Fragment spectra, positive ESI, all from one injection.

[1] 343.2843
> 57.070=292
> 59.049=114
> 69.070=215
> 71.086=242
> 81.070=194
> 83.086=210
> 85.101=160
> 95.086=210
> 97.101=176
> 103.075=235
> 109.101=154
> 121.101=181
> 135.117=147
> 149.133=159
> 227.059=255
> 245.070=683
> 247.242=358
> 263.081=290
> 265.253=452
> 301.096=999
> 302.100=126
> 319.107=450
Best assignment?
Likely formula C20H38O4 ([M+H]+, ion C20H39O4+). Retention time: 220 s.
Possible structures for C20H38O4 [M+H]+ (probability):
  9-acetyloxyoctadecanoic acid, CCCCCCCCCC(CCCCCCCC(=O)O)OC(C)=O, p=11%
  8-acetyloxyoctadecanoic acid, CCCCCCCCCCC(CCCCCCC(=O)O)OC(C)=O, p=4%
  12-acetyloxyoctadecanoic acid, CCCCCCC(CCCCCCCCCCC(=O)O)OC(C)=O, p=3%
  10-acetyloxyoctadecanoic acid, CCCCCCCCC(CCCCCCCCC(=O)O)OC(C)=O, p=3%
  something else, p=79%
Annotated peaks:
  265.253 C18H33O+ (loss of C2H6O3)
  247.242 C18H31+ (loss of C2H8O4)
  149.133 C11H17+
  135.117 C10H15+
  121.101 C9H13+
  109.101 C8H13+
  103.075 C5H11O2+
  97.101 C7H13+
  95.086 C7H11+
  85.101 C6H13+
  83.086 C6H11+
  81.070 C6H9+
  71.086 C5H11+
  69.070 C5H9+
  59.049 C3H7O+
  57.070 C4H9+

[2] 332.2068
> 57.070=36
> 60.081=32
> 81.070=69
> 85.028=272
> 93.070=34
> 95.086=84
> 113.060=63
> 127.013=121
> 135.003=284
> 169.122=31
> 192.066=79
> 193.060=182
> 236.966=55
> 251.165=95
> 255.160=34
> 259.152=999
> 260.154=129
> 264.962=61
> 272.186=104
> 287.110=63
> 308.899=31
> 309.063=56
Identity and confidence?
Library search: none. No confident formula. Neutral losses: C2H4O2 to 272.186. Small ions: 113.060 C6H9O2+, 95.086 C7H11+, 85.028 C4H5O2+, 81.070 C6H9+. Possible markers: 85.028 (the acylcarnitine marker). Retention time: 220 s.

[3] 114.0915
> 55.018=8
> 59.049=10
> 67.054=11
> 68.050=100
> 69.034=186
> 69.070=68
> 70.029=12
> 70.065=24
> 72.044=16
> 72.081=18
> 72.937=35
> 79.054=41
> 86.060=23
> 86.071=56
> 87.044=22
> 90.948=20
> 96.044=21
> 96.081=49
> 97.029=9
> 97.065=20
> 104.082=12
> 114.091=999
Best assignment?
[M+H]+ of C6H11NO; best candidate, uncertain: Caprolactam, OC1=NCCCCC1. Retention time: 224 s.
Possible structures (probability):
  Caprolactam, OC1=NCCCCC1 as [M+H]+, p=59%
  Aminocaproic acid, NCCCCCC(=O)O as [M+H-H2O]+, p=8%
  something else, p=33%
Annotated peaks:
  114.091 precursor
  97.065 C6H9O+ (loss of NH3)
  96.081 C6H10N+ (loss of H2O)
  86.060 C4H8NO+ (loss of C2H4)
  79.054 C6H7+ (loss of H2O + NH3)
  72.081 C4H10N+ (loss of C2H2O)
  72.044 C3H6NO+ (loss of C3H6)
  70.065 C4H8N+ (loss of C2H4O)
  70.029 C3H4NO+ (loss of C3H8)
  69.070 C5H9+ (loss of CH3NO)
  69.034 C4H5O+ (loss of C2H7N)
  68.050 C4H6N+ (loss of C2H6O)
  67.054 C5H7+ (loss of CH5NO)
  59.049 C3H7O+ (loss of C3H5N)
  55.018 C3H3O+ (loss of C3H9N)

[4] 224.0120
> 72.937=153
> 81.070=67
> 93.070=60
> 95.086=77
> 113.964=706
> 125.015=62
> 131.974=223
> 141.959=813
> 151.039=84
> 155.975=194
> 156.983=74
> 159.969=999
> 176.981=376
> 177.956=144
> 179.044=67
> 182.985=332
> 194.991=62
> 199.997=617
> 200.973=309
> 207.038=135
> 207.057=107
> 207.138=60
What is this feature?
Likely inorganic or metal-containing ion. Retention time: 225 s.

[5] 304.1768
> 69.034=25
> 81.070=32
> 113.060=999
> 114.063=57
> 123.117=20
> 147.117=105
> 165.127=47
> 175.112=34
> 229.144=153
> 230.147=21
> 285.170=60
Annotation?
Tentatively C=C(C)C(=O)OCCOCCOCCOC(=O)C(=C)C or a related isomer (C14H22O6, [M+NH4]+). Retention time: 225 s.
Possible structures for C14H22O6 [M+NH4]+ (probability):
  C=C(C)C(=O)OCCOCCOCCOC(=O)C(=C)C, p=40%
  something else, p=60%
Annotated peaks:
  229.144 C12H21O4+ (loss of C2H5NO2)
  165.127 C11H17O+
  147.117 C11H15+
  113.060 C6H9O2+

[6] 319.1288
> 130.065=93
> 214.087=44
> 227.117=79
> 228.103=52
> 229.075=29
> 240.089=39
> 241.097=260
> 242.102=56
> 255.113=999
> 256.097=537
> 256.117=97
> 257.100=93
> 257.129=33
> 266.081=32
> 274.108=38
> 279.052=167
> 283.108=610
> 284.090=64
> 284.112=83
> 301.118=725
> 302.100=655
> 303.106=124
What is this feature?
Likely formula C16H18N2O5 ([M+H]+, ion C16H19N2O5+). Retention time: 228 s.
Possible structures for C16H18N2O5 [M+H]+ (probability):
  C=CC1=C(C)C(=O)NC1=CC1(O)NC(=O)C(CCC(=O)O)=C1C, p=16%
  C=CC1=C(C)C(=O)NC1(O)C=C1NC(=O)C(CCC(=O)O)=C1C, p=15%
  C=CC1=C(C)C(O)(C=C2NC(=O)C(CCC(=O)O)=C2C)NC1=O, p=12%
  C=CC1=C(C)C(=CC2(O)NC(=O)C(CCC(=O)O)=C2C)NC1=O, p=12%
  something else, p=45%
Annotated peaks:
  301.118 C16H17N2O4+ (loss of H2O)
  283.108 C16H15N2O3+ (loss of 2 H2O)
  256.097 C15H14NO3+ (loss of CH5NO2)
  255.113 C15H15N2O2+ (loss of CH2O2 + H2O)
  241.097 C14H13N2O2+ (loss of C2H6O3)
  228.103 C14H14NO2+ (loss of C2H5NO3)
  227.117 C14H15N2O+ (loss of C2H4O4)
  214.087 C13H12NO2+
  130.065 C9H8N+

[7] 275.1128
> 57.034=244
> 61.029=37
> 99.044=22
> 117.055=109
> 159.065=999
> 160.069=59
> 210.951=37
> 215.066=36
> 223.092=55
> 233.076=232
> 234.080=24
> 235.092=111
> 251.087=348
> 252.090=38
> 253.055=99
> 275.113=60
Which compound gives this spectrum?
Tentative composition C12H19O7+. Another ion of the same compound would help confirm this. Retention time: 229 s.
Annotated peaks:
  275.113 precursor
  159.065 C7H11O4+
  117.055 C5H9O3+
  57.034 C3H5O+

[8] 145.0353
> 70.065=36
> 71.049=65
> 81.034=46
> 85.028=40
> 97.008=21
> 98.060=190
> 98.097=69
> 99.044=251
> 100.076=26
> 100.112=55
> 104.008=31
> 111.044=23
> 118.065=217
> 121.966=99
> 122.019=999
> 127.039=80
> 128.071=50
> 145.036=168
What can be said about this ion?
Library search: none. No confident formula. Small ions: 99.044 C5H7O2+, 71.049 C4H7O+. Retention time: 229 s.

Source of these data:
Sample origin: Baboon
Mass spectrometer: Q Exactive
Study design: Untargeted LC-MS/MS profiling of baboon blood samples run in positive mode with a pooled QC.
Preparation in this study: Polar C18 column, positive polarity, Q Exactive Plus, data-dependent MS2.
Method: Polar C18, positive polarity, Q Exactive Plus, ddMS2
Material: blood
Data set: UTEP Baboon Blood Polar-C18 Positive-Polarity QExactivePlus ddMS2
